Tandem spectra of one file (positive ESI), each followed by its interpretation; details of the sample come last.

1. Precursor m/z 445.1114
[258.0507 3, 272.0667 11 "C15H12O5+•", 273.0747 68 "C15H13O5+", 274.0782 8, 299.0903 42 "C17H15O5+", 300.0935 6, 311.0537 100 "C17H11O6+", 312.0576 14, 329.0637 14 "C17H13O7+", 381.0954 60 "C21H17O7+", 382.0989 10, 399.1063 59 "C21H19O8+", 400.1089 11, 427.1015 46 "C22H19O9+", 428.1047 8, 445.1122 33 "precursor"]
Assignment: Likely formula C22H20O10 ([M+H]+, ion C22H21O10+). tR 8.1 min.

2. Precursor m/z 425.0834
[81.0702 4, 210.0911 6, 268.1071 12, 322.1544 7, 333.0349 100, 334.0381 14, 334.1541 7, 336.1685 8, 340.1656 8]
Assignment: Candidate ion formulas, none certain: C11H23N4NaO8PS+, score 0.15. tR 8.3 min.

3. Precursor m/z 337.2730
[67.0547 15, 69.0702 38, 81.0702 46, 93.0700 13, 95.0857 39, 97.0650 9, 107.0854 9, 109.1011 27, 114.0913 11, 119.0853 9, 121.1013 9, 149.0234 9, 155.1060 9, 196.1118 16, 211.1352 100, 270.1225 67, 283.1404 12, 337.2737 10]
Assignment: Ion formula probably C21H37O3+. tR 8.5 min.

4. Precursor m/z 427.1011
[59.0498 4 "C3H7O+", 196.1124 18, 212.1069 5, 230.1175 4, 264.1729 8, 273.0746 9 "C15H13O5+", 299.0896 3 "C17H15O5+", 301.0703 3 "C16H13O6+", 311.0541 17 "C17H11O6+", 312.0575 3, 322.1527 4, 329.0637 29 "C17H13O7+", 336.1698 4, 337.1708 3, 340.1636 8, 381.0956 13 "C21H17O7+", 399.1064 9 "C21H19O8+", 427.1014 100 "precursor"]
Assignment: Ion formula probably C22H19O9+. tR 8.5 min.

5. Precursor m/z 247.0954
[67.0547 10 "C5H7+", 71.0860 6, 91.0541 8 "C7H7+", 95.0133 8 "C5H3O2+", 109.0648 6 "C7H9O+", 109.1013 16, 111.0803 6 "C7H11O+", 113.0593 8 "C6H9O2+", 114.0913 40, 117.0695 9 "C9H9+", 124.0867 7, 165.0911 12 "C10H13O2+", 173.0360 15, 182.0408 43, 201.0908 7 "C13H13O2+", 205.0861 27 "C12H13O3+", 229.0851 100 "C14H13O3+", 247.0954 84 "precursor"]
Assignment: Likely formula C14H14O4 ([M+H]+, ion C14H15O4+). tR 8.1 min.
Chance of each structure for C14H14O4 [M+H]+: 36% Torachrysone, COc1cc(O)c2c(O)c(C(C)=O)c(C)cc2c1 | 64% not listed

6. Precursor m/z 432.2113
[69.0705 67 "C5H9+", 84.0447 11 "C4H6NO+", 130.0498 30 "C5H8NO3+", 138.0542 92 "C7H8NO2+", 148.0751 91 "C9H10NO+", 170.1177 11 "C9H16NO2+", 201.0865 12 "C8H13N2O4+", 225.0877 36 "C10H13N2O4+", 226.1220 100 "C15H16NO+", 227.1258 13, 231.1115 67 "C13H15N2O2+", 243.0298 33, 244.1337 36 "C15H18NO2+", 276.1336 10 "C14H18N3O3+", 311.0575 15, 327.0529 11, 329.0279 14, 345.0613 12]
Assignment: [M+H]+ of C22H29N3O6; best candidate, uncertain: Citrinamide A, C=CC(C)(C)C(=O)Nc1ccccc1C(=O)CCNC(=O)CCC(NC(C)=O)C(=O)O. Likely class: Carboxylic acids and derivatives. tR 8.2 min.
Chance of each structure for C22H29N3O6 [M+H]+: 64% Citrinamide A, C=CC(C)(C)C(=O)Nc1ccccc1C(=O)CCNC(=O)CCC(NC(C)=O)C(=O)O | 36% not listed

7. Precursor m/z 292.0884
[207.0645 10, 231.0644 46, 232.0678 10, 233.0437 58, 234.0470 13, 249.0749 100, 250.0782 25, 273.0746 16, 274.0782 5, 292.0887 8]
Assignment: Tentatively Fonsecin, COc1cc(O)cc2cc3c(c(O)c12)C(=O)CC(C)(O)O3 or a related isomer (C15H14O6, [M+H]+). Likely class: Naphthopyrans. What was isolated is the M+1 isotope of that ion. tR 8.3 min.

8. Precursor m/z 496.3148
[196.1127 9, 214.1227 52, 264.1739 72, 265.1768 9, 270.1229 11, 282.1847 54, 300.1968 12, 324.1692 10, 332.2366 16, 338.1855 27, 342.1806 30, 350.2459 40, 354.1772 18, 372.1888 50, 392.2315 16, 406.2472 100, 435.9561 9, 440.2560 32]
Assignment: Candidate ion formulas, none certain: C29H42N3O4+, score 0.21. tR 8.7 min.

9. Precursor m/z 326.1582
[98.9843 89, 149.0596 9 "C9H9O2+", 161.0591 8 "C10H9O2+", 173.0591 100 "C11H9O2+", 175.0747 17 "C11H11O2+", 177.0911 11 "C11H13O2+", 189.0914 12 "C12H13O2+", 215.0700 9 "C13H11O3+", 217.0847 8 "C13H13O3+", 223.0602 15 "C11H11O5+", 229.1217 88 "C15H17O2+", 230.1259 11, 231.1009 23 "C14H15O3+", 249.1119 9 "C14H17O4+", 255.1012 11 "C16H15O3+", 273.1111 47 "C16H17O4+", 291.1211 21 "C16H19O5+", 309.1320 10 "C16H21O6+"]
Assignment: Ion formula probably C16H24NO6+. tR 8.2 min.

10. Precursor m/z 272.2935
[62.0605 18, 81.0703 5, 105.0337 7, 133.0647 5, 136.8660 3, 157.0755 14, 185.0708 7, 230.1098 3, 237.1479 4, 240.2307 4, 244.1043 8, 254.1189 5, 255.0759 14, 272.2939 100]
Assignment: By mass alone: 62.0605 C2H8NO+. tR 8.2 min.

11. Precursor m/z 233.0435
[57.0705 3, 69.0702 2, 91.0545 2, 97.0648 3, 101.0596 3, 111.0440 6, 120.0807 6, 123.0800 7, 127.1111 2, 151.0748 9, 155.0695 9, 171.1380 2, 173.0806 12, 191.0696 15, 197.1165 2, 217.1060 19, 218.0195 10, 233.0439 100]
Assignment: By mass alone: 111.0440 C6H7O2+, 97.0648 C6H9O+, 91.0545 C7H7+. tR 8.3 min.

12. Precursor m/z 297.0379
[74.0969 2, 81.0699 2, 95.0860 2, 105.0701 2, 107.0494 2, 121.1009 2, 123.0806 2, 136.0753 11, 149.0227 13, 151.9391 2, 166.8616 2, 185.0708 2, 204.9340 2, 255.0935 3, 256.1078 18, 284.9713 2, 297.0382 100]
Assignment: Possibly a dimer of the ion at 149.0227. By mass alone: 107.0494 C7H7O+, 95.0860 C7H11+, 81.0699 C6H9+, 74.0969 C4H12N+. tR 8.6 min.

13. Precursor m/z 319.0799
[60.0450 10, 97.0651 8 "C6H9O+", 151.0385 36 "C8H7O3+", 157.0498 16 "C7H9O4+", 167.0337 8 "C8H7O4+", 191.0703 16 "C11H11O3+", 193.0487 7 "C10H9O4+", 215.0703 9 "C13H11O3+", 217.0498 26 "C12H9O4+", 219.0283 77 "C11H7O5+", 227.1264 5, 259.0594 100 "C14H11O5+", 261.0394 9 "C13H9O6+", 271.0950 6, 273.0760 6 "C15H13O5+", 301.0706 44 "C16H13O6+", 301.1052 14, 302.0742 8]
Assignment: Likely Octoketide 4b, Cc1cc(O)cc2c1C(=O)CC(O)(Cc1cc(=O)cc(O)o1)O2 (C16H14O7, [M+H]+). tR 8.1 min.
Chance of each structure for C16H14O7 [M+H]+: 76% Octoketide 4b, Cc1cc(O)cc2c1C(=O)CC(O)(Cc1cc(=O)cc(O)o1)O2 | 17% CC1(O)CC(=O)c2c(Cc3cc(O)cc(=O)o3)cc(O)cc2O1 | 7% not listed

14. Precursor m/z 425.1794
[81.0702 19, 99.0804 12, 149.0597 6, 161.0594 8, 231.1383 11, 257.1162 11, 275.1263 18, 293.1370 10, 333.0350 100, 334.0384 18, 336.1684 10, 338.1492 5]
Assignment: Mass differences fit C5H8O4 to 293.1370. By mass alone: 99.0804 C6H11O+, 81.0702 C6H9+. tR 8.2 min.

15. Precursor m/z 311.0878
[81.0702 25 "C6H9+", 93.0702 23 "C7H9+", 95.0857 49 "C7H11+", 101.0597 25 "C5H9O2+", 105.0700 51 "C8H9+", 107.0857 59 "C8H11+", 109.1015 57 "C8H13+", 119.0857 24 "C9H11+", 123.0808 64 "C8H11O+", 125.0961 77 "C8H13O+", 127.1118 85, 133.1007 28 "C10H13+", 165.1274 25, 175.1482 64, 189.1279 28, 193.1576 93, 275.2010 24, 311.0887 100 "precursor"]
Assignment: Ion formula probably C16H16NaO5+. tR 8.2 min.

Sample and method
Listed for the study as a whole: Bacteria, Fungi
MS platform: Q Exactive Plus
Setting: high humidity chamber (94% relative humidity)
Material: building material coupon swab
Title: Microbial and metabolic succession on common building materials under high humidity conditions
